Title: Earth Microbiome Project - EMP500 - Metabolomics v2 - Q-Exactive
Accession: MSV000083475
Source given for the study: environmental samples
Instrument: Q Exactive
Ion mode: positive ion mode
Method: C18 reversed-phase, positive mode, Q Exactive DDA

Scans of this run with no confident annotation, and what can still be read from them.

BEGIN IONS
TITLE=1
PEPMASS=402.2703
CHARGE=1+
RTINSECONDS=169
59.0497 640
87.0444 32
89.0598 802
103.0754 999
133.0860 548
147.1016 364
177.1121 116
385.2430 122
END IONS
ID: [M+NH4]+ of C17H36O9; best candidate, uncertain: COCCOCCOCCOCCOCCOCCOCCOCCO. Estimated probability 0.70.
Peak assignments: 59.0497 C3H7O+ | 89.0598 C4H9O2+ | 103.0754 C5H11O2+ | 133.0860 C6H13O3+ | 147.1016 C7H15O3+ | 177.1121 C8H17O4+ | 385.2430 C17H37O9+ (loss of NH3)
Chance of each structure for C17H36O9 [M+NH4]+: COCCOCCOCCOCCOCCOCCOCCOCCO: 0.70 | not listed: 0.30

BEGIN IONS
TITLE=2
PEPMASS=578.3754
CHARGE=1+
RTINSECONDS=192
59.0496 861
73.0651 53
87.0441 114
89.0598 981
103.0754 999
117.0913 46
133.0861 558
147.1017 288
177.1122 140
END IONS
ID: Likely COCCOCCOCCOCCOCCOCCOCCOCCOCCOCCOCCOCCO (C25H52O13, [M+NH4]+). Estimated probability 0.73.
Peak assignments: 59.0496 C3H7O+ | 73.0651 C4H9O+ | 87.0441 C4H7O2+ | 89.0598 C4H9O2+ | 103.0754 C5H11O2+ | 117.0913 C6H13O2+ | 133.0861 C6H13O3+ | 147.1017 C7H15O3+ | 177.1122 C8H17O4+
Chance of each structure for C25H52O13 [M+NH4]+: COCCOCCOCCOCCOCCOCCOCCOCCOCCOCCOCCOCCO: 0.73 | not listed: 0.27

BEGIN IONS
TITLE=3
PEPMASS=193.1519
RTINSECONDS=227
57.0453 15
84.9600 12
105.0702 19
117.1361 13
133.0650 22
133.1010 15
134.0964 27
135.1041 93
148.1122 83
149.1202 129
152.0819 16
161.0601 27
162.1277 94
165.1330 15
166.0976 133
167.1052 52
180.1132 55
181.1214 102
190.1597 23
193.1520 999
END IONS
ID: No annotation.

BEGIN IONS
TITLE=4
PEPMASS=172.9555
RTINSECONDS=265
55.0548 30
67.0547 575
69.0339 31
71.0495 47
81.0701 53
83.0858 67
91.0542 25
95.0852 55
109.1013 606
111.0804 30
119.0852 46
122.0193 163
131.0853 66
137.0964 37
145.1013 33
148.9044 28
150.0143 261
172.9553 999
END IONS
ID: Unknown.

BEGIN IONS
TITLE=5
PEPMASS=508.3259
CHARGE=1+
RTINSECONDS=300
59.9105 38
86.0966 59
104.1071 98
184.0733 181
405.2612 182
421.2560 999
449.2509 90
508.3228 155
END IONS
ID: Formula candidates: C26H47NNaO7+, score 0.10. Low-mass fragments fit 104.1071 C5H14NO+, 86.0966 C5H12N+.

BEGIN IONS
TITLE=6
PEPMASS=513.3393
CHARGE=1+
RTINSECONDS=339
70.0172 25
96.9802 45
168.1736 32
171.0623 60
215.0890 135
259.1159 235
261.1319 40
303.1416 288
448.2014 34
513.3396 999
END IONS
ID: Likely formula C26H50O8 ([M+Na]+, ion C26H50NaO8+). This ion alone may not settle the call. Estimated probability 0.72.
Peak assignments: 171.0623 C6H12NaO4+ | 215.0890 C8H16NaO5+ | 259.1159 C10H20NaO6+ | 261.1319 C10H22NaO6+ | 303.1416 C12H24NaO7+ | 513.3396 C26H50NaO8+ (precursor)

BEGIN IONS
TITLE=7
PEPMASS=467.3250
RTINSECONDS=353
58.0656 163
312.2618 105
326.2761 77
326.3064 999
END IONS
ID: Neutral losses: C2H8NO4P to 326.3064. Low-mass fragments fit 58.0656 C3H8N+.

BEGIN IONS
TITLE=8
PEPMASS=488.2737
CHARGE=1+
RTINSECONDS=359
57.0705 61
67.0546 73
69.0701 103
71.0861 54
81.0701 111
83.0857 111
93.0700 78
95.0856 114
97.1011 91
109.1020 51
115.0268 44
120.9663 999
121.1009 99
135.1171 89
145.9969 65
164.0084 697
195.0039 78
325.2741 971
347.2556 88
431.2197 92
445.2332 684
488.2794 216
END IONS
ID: The ion is C22H44NNaO7P+. Estimated probability 0.98.
Peak assignments: 57.0705 C4H9+ | 67.0546 C5H7+ | 69.0701 C5H9+ | 71.0861 C5H11+ | 81.0701 C6H9+ | 83.0857 C6H11+ | 93.0700 C7H9+ | 95.0856 C7H11+ | 97.1011 C7H13+ | 109.1020 C8H13+ | 121.1009 C9H13+ | 135.1171 C10H15+ | 145.9969 C2H6NNaO3P+ | 164.0084 C2H8NNaO4P+ | 195.0039 C3H9NaO6P+ | 325.2741 C20H37O3+ | 347.2556 C20H36NaO3+ | 445.2332 C20H39NaO7P+ (loss of C2H5N) | 488.2794 C22H44NNaO7P+ (precursor)
